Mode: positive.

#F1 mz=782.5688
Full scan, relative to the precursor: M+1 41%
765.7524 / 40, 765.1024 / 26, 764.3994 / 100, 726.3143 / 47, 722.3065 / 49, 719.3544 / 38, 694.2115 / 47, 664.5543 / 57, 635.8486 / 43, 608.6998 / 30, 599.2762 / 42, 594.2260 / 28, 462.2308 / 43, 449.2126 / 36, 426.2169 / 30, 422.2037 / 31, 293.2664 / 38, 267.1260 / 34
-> Tentative composition C44H81NO8P+. Much of the strong signal is not assigned to this ion. It comes off at 5001 s. Collision energy 35.

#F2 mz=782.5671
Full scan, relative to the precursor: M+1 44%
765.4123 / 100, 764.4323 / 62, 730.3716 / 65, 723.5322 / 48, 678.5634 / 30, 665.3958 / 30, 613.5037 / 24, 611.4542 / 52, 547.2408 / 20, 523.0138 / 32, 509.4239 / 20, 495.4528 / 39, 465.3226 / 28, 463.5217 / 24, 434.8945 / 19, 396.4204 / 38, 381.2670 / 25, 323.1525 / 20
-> Tentative composition C44H81NO8P+. A better scan would help confirm this. It comes off at 5006 s. Collision energy 35.

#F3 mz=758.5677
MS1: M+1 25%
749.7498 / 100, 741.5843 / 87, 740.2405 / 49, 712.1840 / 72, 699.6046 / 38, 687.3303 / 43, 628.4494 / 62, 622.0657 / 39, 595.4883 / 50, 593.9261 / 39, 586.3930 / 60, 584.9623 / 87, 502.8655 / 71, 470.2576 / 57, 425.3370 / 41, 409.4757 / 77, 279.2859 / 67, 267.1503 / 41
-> Tentative composition C42H81NO8P+. A better scan would help confirm this. Much of the strong signal is not assigned to this ion. It comes off at 5011 s. Collision energy 35.

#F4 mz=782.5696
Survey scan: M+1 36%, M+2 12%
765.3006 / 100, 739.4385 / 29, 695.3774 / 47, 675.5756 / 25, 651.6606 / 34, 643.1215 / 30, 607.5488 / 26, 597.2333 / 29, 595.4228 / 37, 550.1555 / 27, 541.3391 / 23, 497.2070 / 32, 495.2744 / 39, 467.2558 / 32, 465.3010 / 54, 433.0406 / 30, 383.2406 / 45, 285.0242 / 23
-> Tentative composition C44H81NO8P+. Much of the strong signal is not assigned to this ion. It comes off at 5013 s. Collision energy 35.

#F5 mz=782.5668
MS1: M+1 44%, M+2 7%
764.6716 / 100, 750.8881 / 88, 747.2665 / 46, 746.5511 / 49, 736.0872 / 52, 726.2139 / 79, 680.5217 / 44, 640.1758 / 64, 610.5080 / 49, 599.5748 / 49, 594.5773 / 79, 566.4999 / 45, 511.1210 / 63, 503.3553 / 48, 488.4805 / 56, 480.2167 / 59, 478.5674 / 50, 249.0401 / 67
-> Tentative composition C44H81NO8P+. A better scan would help confirm this. It comes off at 5023 s. Collision energy 35.

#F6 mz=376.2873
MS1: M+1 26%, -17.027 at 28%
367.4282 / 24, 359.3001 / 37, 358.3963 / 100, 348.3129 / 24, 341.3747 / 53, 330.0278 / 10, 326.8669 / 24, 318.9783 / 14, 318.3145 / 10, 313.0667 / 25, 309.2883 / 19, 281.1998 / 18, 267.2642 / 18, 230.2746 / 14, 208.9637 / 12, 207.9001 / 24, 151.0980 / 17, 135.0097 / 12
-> No confident formula. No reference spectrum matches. It comes off at 5025 s. Collision energy 35.

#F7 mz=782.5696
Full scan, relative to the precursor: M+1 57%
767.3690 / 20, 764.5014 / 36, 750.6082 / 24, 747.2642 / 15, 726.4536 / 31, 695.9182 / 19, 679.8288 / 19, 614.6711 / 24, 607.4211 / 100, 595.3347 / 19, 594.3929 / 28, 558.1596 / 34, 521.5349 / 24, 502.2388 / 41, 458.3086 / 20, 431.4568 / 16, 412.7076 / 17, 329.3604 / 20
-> Tentative composition C44H81NO8P+. Much of the strong signal is not assigned to this ion. It comes off at 5025 s. Collision energy 35.

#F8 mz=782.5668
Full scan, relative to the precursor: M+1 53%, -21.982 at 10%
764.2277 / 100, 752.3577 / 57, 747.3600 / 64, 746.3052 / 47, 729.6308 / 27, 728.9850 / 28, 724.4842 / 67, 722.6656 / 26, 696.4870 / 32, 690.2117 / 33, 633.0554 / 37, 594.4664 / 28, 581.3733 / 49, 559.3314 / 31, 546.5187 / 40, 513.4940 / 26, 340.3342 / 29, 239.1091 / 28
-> Tentative composition C44H81NO8P+. A better scan would help confirm this. Much of the strong signal is not assigned to this ion. It comes off at 5027 s. Collision energy 35.

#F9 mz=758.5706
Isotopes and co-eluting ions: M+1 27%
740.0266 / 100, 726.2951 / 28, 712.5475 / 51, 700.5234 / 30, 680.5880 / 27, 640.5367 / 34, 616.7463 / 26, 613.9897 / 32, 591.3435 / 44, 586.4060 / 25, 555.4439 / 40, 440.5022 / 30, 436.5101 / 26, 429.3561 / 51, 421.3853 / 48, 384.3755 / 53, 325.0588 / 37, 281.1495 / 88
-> Tentative composition C42H81NO8P+. A better scan would help confirm this. Much of the strong signal is not assigned to this ion. It comes off at 5039 s. Collision energy 35.

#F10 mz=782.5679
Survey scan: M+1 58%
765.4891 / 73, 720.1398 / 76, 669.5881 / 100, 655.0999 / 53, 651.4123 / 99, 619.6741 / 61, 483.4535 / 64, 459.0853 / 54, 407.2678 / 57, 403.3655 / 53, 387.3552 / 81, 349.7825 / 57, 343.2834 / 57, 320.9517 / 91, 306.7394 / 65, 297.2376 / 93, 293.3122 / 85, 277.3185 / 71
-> Tentative composition C44H81NO8P+. Much of the strong signal is not assigned to this ion. It comes off at 5041 s. Collision energy 35.

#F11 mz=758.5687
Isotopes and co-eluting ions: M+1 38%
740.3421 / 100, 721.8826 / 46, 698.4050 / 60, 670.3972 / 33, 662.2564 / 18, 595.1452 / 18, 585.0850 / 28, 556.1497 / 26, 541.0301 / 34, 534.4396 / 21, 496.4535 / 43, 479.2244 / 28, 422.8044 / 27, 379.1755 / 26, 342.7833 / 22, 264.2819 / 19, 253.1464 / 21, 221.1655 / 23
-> Tentative composition C42H81NO8P+. Much of the strong signal is not assigned to this ion. It comes off at 5041 s. Collision energy 35.

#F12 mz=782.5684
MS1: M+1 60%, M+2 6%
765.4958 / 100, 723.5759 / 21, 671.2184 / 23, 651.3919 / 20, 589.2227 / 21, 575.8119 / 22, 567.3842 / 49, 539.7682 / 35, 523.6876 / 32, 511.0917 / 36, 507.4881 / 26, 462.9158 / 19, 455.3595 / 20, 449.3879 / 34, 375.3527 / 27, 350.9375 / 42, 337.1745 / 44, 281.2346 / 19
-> Tentative composition C44H81NO8P+. A better scan would help confirm this. Much of the strong signal is not assigned to this ion. It comes off at 5045 s. Collision energy 35.

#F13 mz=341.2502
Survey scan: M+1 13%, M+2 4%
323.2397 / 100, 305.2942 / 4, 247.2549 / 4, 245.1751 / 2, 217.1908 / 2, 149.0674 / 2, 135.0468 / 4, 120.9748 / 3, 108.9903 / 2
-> Precursor loses H2O to 323.2397. Tentative formulas, best first: C20H37O2S+ 0.38. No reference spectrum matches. It comes off at 5047 s. Collision energy 35.

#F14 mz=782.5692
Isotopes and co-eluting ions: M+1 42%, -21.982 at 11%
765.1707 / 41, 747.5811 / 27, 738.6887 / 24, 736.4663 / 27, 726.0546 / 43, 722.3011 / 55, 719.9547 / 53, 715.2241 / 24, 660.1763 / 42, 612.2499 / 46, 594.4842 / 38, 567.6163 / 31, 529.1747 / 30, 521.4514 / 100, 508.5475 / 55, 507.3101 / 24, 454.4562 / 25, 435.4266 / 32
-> Tentative composition C44H81NO8P+. A better scan would help confirm this. Much of the strong signal is not assigned to this ion. It comes off at 5050 s. Collision energy 35.

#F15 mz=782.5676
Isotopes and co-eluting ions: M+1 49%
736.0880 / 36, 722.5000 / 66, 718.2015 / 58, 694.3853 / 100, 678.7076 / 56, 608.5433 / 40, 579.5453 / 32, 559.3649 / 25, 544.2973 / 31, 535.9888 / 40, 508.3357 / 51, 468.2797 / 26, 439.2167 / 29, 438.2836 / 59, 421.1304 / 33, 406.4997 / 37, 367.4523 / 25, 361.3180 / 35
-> Tentative composition C44H81NO8P+. Much of the strong signal is not assigned to this ion. It comes off at 5052 s. Collision energy 35.

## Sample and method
MS platform: LTQ-FT (Thermo Fisher Scientific)
This injection: blank injection
Project: LC-MS analysis of parsley
